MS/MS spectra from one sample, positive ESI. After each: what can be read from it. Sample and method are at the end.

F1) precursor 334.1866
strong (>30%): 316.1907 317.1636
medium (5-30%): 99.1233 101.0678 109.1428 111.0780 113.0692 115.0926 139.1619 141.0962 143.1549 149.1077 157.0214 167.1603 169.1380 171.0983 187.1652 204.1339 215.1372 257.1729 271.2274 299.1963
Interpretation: Composition C15H28NO7+; not identified further. This scan alone may not settle the call. Retention time: 4.1 min.

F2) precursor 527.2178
strong (>30%): 127.0159 [C2H8O4P+] 227.0687 [C7H16O6P+] 245.0945 [C11H18O4P+] 401.2100 [C20H34O6P+]
medium (5-30%): 179.0474 [C6H12O4P+] 189.0317 [C7H10O4P+] 197.0581 [C6H14O5P+] 241.0633 [C11H14O4P+]
weak (<5%): 101.0599 301.1575 345.1473 527.2167 [C22H41O10P2+ (precursor)]
Interpretation: Likely formula C22H40O10P2 ([M+H]+, ion C22H41O10P2+). Retention time: 4.3 min.
Structure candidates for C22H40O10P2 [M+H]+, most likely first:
COP(=O)(OC)OCC(CO)(CO)COP(=O)(OC)Oc1ccc(C(C)(C)C)cc1C(C)(C)C (in silico) 0.14
something else 0.86

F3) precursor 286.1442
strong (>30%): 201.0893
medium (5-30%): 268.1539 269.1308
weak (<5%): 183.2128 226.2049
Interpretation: Tentative composition C17H20NO3+. This scan alone may not settle the call. Retention time: 3.9 min.

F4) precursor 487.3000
strong (>30%): 375.1728 [C21H28O4P+]
medium (5-30%): 319.1102 [C17H20O4P+] 431.2359 [C25H36O4P+ (loss of C4H8)]
weak (<5%): 487.2968 [C29H44O4P+ (precursor)]
Interpretation: Tentatively CC(C)(C)c1cc2c(c(C(C)(C)C)c1)OP(=O)(O)Oc1c(cc(C(C)(C)C)cc1C(C)(C)C)C2 (C29H43O4P, [M+H]+). Retention time: 4.9 min.
Structure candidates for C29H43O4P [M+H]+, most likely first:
CC(C)(C)c1cc2c(c(C(C)(C)C)c1)OP(=O)(O)Oc1c(cc(C(C)(C)C)cc1C(C)(C)C)C2 0.52
CC(C)(C)c1ccc2c(C(C)(C)C)c1Cc1c(C(C)(C)C)ccc(c1C(C)(C)C)OP(=O)(O)O2 0.04
COP1(=O)Oc2c(cc(C(C)(C)C)cc2C(C)(C)C)-c2cc(C(C)(C)C)cc(C(C)(C)C)c2O1 0.04
CC(C)(C)c1cc2c(c(C(C)(C)C)c1)Cc1c(cc(C(C)(C)C)cc1C(C)(C)C)OP(=O)(O)O2 0.04
something else 0.36

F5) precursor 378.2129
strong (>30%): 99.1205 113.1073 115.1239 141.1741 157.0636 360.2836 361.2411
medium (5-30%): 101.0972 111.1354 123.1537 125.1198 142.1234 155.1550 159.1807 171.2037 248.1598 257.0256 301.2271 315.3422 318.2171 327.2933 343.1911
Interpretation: Fragments with one fitting formula: 155.1550 C9H19N2+, 142.1234 C8H16NO+, 115.1239 C6H15N2+, 113.1073 C6H13N2+. Retention time: 3.8 min.

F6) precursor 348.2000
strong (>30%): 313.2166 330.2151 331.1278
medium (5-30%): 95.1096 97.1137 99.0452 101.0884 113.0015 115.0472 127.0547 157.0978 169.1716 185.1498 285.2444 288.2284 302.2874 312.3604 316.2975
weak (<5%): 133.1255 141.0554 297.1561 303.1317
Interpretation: Fragments with one fitting formula: 157.0978 C7H13N2O2+, 127.0547 C10H7+. Retention time: 3.2 min.

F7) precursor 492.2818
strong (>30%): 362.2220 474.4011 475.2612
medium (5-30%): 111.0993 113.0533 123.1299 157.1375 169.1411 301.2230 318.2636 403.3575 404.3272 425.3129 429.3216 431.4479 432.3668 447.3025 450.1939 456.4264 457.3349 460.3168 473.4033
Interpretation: Tentative composition C23H42NO10+. This scan alone may not settle the call. Some main peaks are unassigned, so the spectrum may be mixed. Retention time: 4.0 min.

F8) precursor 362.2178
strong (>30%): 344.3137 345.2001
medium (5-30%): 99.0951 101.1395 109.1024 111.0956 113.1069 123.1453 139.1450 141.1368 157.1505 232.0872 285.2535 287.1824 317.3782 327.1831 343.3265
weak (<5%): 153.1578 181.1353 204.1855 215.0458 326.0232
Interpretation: Composition C17H32NO7+; not identified further. This scan alone may not settle the call. Some main peaks are unassigned, so the spectrum may be mixed. Retention time: 4.9 min.

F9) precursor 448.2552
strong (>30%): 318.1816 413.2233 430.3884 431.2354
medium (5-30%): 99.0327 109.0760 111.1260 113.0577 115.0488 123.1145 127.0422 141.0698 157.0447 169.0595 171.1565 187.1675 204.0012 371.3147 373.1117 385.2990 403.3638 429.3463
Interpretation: Tentative composition C21H38NO9+. This scan alone may not settle the call. Some main peaks are unassigned, so the spectrum may be mixed. Retention time: 3.2 min.

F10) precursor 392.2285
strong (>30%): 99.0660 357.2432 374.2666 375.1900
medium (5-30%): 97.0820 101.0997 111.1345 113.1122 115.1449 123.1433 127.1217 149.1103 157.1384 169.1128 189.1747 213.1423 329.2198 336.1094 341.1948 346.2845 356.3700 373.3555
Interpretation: Tentative composition C18H34NO8+. This scan alone may not settle the call. Retention time: 4.0 min.

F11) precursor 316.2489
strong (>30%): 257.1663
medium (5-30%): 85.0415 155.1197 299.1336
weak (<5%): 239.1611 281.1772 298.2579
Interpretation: Composition C17H34NO4+; not identified further. This scan alone may not settle the call. Some main peaks are unassigned, so the spectrum may be mixed. Retention time: 3.4 min.

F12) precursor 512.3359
strong (>30%): 104.1071 [C5H14NO+] 184.0738 [C5H15NO4P+] 512.3356 [C24H51NO8P+ (precursor)]
medium (5-30%): 494.3256 [C24H49NO7P+ (loss of H2O)]
weak (<5%): 258.1108
Interpretation: Tentatively the lipid LPC 16:0;O (C24H50NO8P, [M+H]+). Retention time: 3.7 min.

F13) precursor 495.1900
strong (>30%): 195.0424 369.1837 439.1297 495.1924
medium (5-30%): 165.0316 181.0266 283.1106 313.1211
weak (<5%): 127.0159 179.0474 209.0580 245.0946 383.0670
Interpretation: Formula candidates: C21H37O9P2+ (100% of fragment height). Retention time: 4.2 min.

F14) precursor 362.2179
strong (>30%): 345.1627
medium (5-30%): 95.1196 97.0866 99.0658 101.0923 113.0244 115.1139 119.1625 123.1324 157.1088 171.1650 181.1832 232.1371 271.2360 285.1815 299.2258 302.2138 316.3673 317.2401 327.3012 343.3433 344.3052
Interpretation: Composition C17H32NO7+; not identified further. This scan alone may not settle the call. Retention time: 4.0 min.

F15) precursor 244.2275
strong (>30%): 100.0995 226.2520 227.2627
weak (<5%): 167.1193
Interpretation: Tentative composition C14H30NO2+. Some main peaks are unassigned, so the spectrum may be mixed. Retention time: 4.1 min.

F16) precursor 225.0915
strong (>30%): 197.0967 [C14H13O+ (loss of CO)] 225.0917 [C15H13O2+ (precursor)]
medium (5-30%): 105.0336 [C7H5O+] 165.0704 [C13H9+ (loss of C2H4O2)]
Interpretation: Tentatively methyl 2-hydroxy-2,2-diphenylacetate, COC(=O)C(O)(c1ccccc1)c1ccccc1 (C15H14O3, [M+H-H2O]+). Retention time: 4.4 min.
Structure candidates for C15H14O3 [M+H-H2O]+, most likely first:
methyl 2-hydroxy-2,2-diphenylacetate, COC(=O)C(O)(c1ccccc1)c1ccccc1 0.69
something else 0.31

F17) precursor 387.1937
strong (>30%): 331.1316 [C18H15N6O+ (loss of C4H8)]
medium (5-30%): 175.0160 231.0787 275.0688 387.1944 [C22H23N6O+ (precursor)]
Interpretation: Tentative composition C22H23N6O+. Possibly formed in the source. Retention time: 4.7 min.

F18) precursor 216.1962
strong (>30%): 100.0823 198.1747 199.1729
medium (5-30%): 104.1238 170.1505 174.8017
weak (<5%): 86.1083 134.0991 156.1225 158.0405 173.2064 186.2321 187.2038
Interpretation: Tentative composition C12H26NO2+. Some main peaks are unassigned, so the spectrum may be mixed. Retention time: 3.3 min.

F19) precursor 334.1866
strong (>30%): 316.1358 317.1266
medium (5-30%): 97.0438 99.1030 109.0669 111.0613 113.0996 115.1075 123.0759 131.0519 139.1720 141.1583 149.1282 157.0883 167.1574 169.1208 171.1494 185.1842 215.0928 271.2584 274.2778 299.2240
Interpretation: Composition C15H28NO7+; not identified further. This scan alone may not settle the call. Some main peaks are unassigned, so the spectrum may be mixed. Retention time: 3.7 min.

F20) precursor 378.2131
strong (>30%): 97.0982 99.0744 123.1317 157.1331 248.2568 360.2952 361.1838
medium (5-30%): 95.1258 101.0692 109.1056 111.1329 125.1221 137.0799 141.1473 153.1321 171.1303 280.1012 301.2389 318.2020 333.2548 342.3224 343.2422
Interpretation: Tentative composition C17H32NO8+. This scan alone may not settle the call. Some main peaks are unassigned, so the spectrum may be mixed. Retention time: 3.2 min.

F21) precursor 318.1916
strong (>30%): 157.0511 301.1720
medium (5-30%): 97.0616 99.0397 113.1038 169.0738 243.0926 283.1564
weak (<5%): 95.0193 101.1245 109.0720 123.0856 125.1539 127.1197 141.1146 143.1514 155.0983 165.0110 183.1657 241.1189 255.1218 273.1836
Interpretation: Tentative composition C15H28NO6+. This scan alone may not settle the call. Some main peaks are unassigned, so the spectrum may be mixed. Retention time: 3.8 min.

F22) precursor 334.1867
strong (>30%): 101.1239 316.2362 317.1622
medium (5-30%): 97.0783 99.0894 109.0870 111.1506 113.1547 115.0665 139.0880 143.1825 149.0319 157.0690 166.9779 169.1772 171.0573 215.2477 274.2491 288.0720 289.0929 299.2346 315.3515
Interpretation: Composition C15H28NO7+; not identified further. This scan alone may not settle the call. Some main peaks are unassigned, so the spectrum may be mixed. Retention time: 4.8 min.

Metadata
Source: Homo sapiens
Mass spectrometer: LTQ Velos ETD
Method: LC-MS/MS lipidomics positive mode
Clinical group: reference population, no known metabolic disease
Material: blood plasma
Dataset: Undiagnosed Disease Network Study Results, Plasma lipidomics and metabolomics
